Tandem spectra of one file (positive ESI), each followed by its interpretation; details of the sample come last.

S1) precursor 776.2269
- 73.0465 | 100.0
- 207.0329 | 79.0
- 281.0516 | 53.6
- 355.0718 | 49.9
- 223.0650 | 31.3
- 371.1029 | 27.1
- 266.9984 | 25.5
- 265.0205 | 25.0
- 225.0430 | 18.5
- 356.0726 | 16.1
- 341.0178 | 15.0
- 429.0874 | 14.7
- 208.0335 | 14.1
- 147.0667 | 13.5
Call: Low-mass fragments fit 147.0667 C7H7N4+. No confident formula. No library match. Retention time: 22.5 min.

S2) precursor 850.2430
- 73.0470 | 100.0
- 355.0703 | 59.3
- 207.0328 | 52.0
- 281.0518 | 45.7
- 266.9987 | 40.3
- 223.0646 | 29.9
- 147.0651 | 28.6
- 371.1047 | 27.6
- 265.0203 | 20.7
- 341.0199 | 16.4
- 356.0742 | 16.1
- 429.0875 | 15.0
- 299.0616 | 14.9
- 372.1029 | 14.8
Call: No confident formula. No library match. Retention time: 23.2 min.

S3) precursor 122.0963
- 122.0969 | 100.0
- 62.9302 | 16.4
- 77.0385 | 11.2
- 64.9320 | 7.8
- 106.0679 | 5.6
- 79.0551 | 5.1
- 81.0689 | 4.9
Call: Composition C8H12N+; not identified further. Retention time: 23.5 min.

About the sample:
Sample origin: Pseudomonas aeruginosa
MS platform: timsTOF Pro
This injection: strain: isolate CH4528; material: bacterial cell pellet; medium: LB medium; time: grown to OD600 about 2; method: reversed-phase C18 LC-MS, ESI positive, timsTOF Pro; extract: methanol
Data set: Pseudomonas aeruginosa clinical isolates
